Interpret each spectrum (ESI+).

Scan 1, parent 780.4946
s (30-100%) at m/z 87.0446 [C4H7O2+], 89.0602 [C4H9O2+], 133.0860.
m (10-30%) at m/z 81.0341 [C5H5O+], 85.0653 [C5H9O+], 117.0912 [C6H13O2+], 129.0911 [C7H13O2+], 173.1171 [C9H17O3+], 177.1120 [C8H17O4+], 181.0494 [C9H9O4+].
w (0-10%) at m/z 79.0549 [C6H7+], 81.0705 [C6H9+], 83.0497 [C5H7O+], 85.0296, 90.0636, 91.0548 [C7H7+], 93.0712, 95.0496 [C6H7O+], 97.0660, 105.0702 [C8H9+], 107.0493 [C7H7O+], 119.0870, 123.0805, 125.0611, 129.0716, 131.0703 [C6H11O3+], 131.0855 [C10H11+], 134.0894, 137.0598 [C8H9O2+], 151.0389 [C8H7O3+], 167.0726, 175.0984, 182.0530, 183.0573, 221.1407, 447.3473.
Best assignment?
Likely formula C35H70O17 ([M+NH4]+, ion C35H74NO17+). Estimated probability 0.88. Eluted at 3.3 min.
Possible structures for C35H70O17 [M+NH4]+ (probability): C=CCOCCOCCOCCOCCOCCOCCOCCOCCOCCOCCOCCOCCOCCOCCOCCOCCO: 31%; not listed: 69%

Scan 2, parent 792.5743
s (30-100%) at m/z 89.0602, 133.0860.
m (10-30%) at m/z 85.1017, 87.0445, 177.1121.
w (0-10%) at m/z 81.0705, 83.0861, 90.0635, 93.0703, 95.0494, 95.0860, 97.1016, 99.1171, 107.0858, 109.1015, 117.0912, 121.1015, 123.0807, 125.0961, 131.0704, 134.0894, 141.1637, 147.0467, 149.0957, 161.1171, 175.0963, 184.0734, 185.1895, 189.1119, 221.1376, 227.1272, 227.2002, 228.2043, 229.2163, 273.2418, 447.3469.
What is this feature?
Fragments with one fitting formula: 125.0961 C8H13O+, 117.0912 C6H13O2+, 89.0602 C4H9O2+, 87.0445 C4H7O2+, 85.1017 C6H13+. Formula: undetermined. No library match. Eluted at 5.3 min.

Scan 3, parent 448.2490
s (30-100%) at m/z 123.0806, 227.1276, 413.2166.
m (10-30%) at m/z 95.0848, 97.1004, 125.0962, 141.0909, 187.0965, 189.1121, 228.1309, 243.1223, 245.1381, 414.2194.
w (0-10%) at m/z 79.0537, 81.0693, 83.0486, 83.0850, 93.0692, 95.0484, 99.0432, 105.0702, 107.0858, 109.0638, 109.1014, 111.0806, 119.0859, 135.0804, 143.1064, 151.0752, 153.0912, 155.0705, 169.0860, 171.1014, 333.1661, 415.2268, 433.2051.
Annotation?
Fragments with one fitting formula: 141.0909 C8H13O2+, 135.0804 C9H11O+, 125.0962 C8H13O+, 123.0806 C8H11O+, 107.0858 C8H11+, 105.0702 C8H9+. Formula: undetermined. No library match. Eluted at 3.8 min.

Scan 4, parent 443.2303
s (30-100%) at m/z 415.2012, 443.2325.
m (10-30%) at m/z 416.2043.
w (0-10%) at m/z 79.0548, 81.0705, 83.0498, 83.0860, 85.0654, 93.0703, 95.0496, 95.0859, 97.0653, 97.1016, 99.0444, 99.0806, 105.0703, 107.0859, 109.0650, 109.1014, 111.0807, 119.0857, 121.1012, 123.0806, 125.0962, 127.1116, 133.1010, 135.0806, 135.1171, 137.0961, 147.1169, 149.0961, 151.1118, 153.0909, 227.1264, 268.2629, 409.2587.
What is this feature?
Fragments with one fitting formula: 125.0962 C8H13O+, 121.1012 C9H13+, 119.0857 C9H11+, 109.1014 C8H13+, 109.0650 C7H9O+, 107.0859 C8H11+, 99.0444 C5H7O2+, 97.1016 C7H13+, 95.0859 C7H11+, 93.0703 C7H9+, 81.0705 C6H9+. Formula: undetermined. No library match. Eluted at 4.9 min.

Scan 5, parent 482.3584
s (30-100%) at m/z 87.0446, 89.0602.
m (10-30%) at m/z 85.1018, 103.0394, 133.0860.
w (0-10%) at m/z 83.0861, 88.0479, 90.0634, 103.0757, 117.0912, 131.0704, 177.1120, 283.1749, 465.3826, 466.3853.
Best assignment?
Fragments with one fitting formula: 103.0394 C4H7O3+, 89.0602 C4H9O2+, 87.0446 C4H7O2+, 85.1018 C6H13+. Formula: undetermined. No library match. Eluted at 5.5 min.

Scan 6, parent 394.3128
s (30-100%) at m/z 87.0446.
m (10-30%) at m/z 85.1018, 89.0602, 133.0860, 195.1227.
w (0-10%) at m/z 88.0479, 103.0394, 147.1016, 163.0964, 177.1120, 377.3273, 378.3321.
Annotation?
Fragments with one fitting formula: 103.0394 C4H7O3+, 89.0602 C4H9O2+, 87.0446 C4H7O2+, 85.1018 C6H13+. Formula: undetermined. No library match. Eluted at 5.5 min.

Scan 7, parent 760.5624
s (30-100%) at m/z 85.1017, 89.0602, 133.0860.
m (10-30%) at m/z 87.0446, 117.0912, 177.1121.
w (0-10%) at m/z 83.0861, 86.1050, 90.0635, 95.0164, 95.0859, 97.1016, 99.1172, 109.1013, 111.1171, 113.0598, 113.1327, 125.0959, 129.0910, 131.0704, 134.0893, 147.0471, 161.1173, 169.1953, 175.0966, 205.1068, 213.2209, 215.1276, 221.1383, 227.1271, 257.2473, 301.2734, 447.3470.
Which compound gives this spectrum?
Fragments with one fitting formula: 161.1173 C8H17O3+, 117.0912 C6H13O2+, 97.1016 C7H13+, 89.0602 C4H9O2+, 87.0446 C4H7O2+, 85.1017 C6H13+. Formula: undetermined. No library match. Eluted at 5.6 min.

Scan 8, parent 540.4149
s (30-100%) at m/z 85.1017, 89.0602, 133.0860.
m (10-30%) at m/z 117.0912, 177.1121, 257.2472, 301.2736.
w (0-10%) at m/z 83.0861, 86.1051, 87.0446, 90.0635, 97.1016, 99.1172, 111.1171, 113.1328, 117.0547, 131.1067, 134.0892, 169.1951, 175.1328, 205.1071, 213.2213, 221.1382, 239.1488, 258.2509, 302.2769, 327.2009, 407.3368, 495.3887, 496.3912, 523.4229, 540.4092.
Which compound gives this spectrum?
Fragments with one fitting formula: 117.0912 C6H13O2+, 111.1171 C8H15+, 99.1172 C7H15+, 97.1016 C7H13+, 89.0602 C4H9O2+, 87.0446 C4H7O2+, 85.1017 C6H13+. Formula: undetermined. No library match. Eluted at 5.7 min.

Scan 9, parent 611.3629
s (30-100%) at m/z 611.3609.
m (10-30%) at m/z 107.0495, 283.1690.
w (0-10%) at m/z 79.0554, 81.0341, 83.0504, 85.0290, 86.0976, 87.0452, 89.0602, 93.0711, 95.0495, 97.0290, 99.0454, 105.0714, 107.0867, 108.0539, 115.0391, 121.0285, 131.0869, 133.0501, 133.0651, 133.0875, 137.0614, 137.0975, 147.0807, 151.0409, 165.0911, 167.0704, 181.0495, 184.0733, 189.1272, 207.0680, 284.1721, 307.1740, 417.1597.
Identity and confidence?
Fragments with one fitting formula: 115.0391 C5H7O3+, 107.0495 C7H7O+, 97.0290 C5H5O2+, 95.0495 C6H7O+, 89.0602 C4H9O2+, 85.0290 C4H5O2+, 81.0341 C5H5O+. Formula: undetermined. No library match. Eluted at 3.2 min.

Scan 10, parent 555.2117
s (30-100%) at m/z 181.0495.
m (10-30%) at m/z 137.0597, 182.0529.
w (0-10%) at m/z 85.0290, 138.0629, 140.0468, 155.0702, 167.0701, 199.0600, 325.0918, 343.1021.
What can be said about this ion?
Formula candidates: C24H35N4O9S+ 0.08. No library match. Eluted at 2.6 min.

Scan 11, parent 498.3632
s (30-100%) at m/z 85.1017 [C6H13+], 89.0602 [C4H9O2+], 103.0394 [C4H7O3+], 133.0860.
m (10-30%) at m/z 87.0446 [C4H7O2+], 103.0757 [C5H11O2+], 131.0703 [C6H11O3+], 147.0652 [C6H11O4+], 177.1122 [C8H17O4+], 229.2163 [C14H29O2+].
w (0-10%) at m/z 81.0705 [C6H9+], 83.0861 [C6H11+], 90.0635, 93.0703 [C7H9+], 95.0859 [C7H11+], 97.1016 [C7H13+], 104.0427, 107.0859 [C8H11+], 109.1015 [C8H13+], 117.0913 [C6H13O2+], 121.0649 [C8H9O+], 121.0863 [C5H13O3+], 125.0962 [C8H13O+], 141.1638 [C10H21+], 147.1015 [C7H15O3+], 163.0966 [C7H15O4+], 173.1534 [C10H21O2+], 175.0965 [C8H15O4+], 185.1899 [C12H25O+], 191.0910 [C8H15O5+], 207.1224 [C9H19O5+], 235.1175 [C10H19O6+], 273.2424 [C16H33O3+], 341.1801 [C14H29O9+ (C10H23N lost)], 447.3479, 481.3353.
Annotation?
[M+NH4]+ of C24H48O9; a weak lead is CCCCCCCCCCOCCOCCOCCOCCOCCOCCOCC(=O)O or something close to it. Estimated probability 0.63. Eluted at 5.3 min.
Possible structures for C24H48O9 [M+NH4]+ (probability): CCCCCCCCCCOCCOCCOCCOCCOCCOCCOCC(=O)O: 63%; not listed: 37%

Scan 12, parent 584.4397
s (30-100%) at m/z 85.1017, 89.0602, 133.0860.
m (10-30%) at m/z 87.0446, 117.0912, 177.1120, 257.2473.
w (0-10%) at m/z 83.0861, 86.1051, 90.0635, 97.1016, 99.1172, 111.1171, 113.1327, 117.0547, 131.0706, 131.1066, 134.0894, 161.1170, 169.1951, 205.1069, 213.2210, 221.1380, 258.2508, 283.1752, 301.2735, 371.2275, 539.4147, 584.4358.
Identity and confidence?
Fragments with one fitting formula: 117.0912 C6H13O2+, 111.1171 C8H15+, 99.1172 C7H15+, 97.1016 C7H13+, 89.0602 C4H9O2+, 87.0446 C4H7O2+, 85.1017 C6H13+. Formula: undetermined. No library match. Eluted at 5.7 min.

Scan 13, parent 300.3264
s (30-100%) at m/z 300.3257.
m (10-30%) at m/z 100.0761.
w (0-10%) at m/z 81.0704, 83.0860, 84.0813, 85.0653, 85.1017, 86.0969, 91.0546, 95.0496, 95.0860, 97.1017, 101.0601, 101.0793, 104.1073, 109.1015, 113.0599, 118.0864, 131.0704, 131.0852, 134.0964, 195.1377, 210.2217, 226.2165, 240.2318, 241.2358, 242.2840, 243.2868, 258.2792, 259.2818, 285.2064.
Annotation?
Ion formula probably C19H42NO+. A better scan would help confirm this. Eluted at 5.1 min.

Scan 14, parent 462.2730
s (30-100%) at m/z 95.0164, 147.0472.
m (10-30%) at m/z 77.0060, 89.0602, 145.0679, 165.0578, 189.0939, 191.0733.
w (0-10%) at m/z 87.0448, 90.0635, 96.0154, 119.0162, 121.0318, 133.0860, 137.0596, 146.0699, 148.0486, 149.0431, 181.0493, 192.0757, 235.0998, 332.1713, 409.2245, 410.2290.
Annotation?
Fragments with one fitting formula: 89.0602 C4H9O2+. Formula: undetermined. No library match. Eluted at 2.4 min.

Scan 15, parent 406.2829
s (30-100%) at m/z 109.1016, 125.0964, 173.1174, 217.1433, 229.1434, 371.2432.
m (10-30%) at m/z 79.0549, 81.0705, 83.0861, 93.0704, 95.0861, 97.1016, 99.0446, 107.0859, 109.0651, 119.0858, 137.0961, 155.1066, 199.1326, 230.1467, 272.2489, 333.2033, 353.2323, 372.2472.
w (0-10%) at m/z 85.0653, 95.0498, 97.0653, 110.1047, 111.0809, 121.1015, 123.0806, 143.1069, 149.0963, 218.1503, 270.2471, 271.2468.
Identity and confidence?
Fragments with one fitting formula: 173.1174 C9H17O3+, 155.1066 C9H15O2+, 149.0963 C10H13O+, 143.1069 C8H15O2+, 137.0961 C9H13O+, 125.0964 C8H13O+, 123.0806 C8H11O+, 121.1015 C9H13+, 119.0858 C9H11+, 111.0809 C7H11O+, 109.1016 C8H13+, 109.0651 C7H9O+, 107.0859 C8H11+, 99.0446 C5H7O2+, 97.1016 C7H13+, 97.0653 C6H9O+, 95.0861 C7H11+, 95.0498 C6H7O+, 93.0704 C7H9+, 85.0653 C5H9O+, 83.0861 C6H11+, 81.0705 C6H9+, 79.0549 C6H7+. Formula: undetermined. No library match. Eluted at 4.1 min.

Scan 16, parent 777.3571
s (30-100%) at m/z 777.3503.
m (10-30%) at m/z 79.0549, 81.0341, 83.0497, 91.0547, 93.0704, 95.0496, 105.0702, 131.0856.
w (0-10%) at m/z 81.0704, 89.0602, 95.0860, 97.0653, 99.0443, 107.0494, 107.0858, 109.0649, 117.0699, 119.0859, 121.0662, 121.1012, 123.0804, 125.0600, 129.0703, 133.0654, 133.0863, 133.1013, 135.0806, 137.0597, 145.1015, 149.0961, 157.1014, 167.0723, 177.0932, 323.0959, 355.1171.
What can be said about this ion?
Fragments with one fitting formula: 157.1014 C12H13+, 149.0961 C10H13O+, 145.1015 C11H13+, 135.0806 C9H11O+, 131.0856 C10H11+, 129.0703 C10H9+, 125.0600 C7H9O2+, 123.0804 C8H11O+, 121.1012 C9H13+, 119.0859 C9H11+, 117.0699 C9H9+, 109.0649 C7H9O+, 107.0858 C8H11+, 107.0494 C7H7O+, 105.0702 C8H9+, 99.0443 C5H7O2+, 97.0653 C6H9O+, 95.0860 C7H11+, 95.0496 C6H7O+, 93.0704 C7H9+, 91.0547 C7H7+, 89.0602 C4H9O2+, 83.0497 C5H7O+, 81.0704 C6H9+, 81.0341 C5H5O+, 79.0549 C6H7+. Formula: undetermined. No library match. Eluted at 3.9 min.

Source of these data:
Listed for the study as a whole: Homo sapiens, environmental samples
Instrument: Orbitrap (Q-Exactive)
Preparation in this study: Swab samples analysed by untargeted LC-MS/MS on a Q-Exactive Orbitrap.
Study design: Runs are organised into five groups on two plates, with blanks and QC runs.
Material: swab
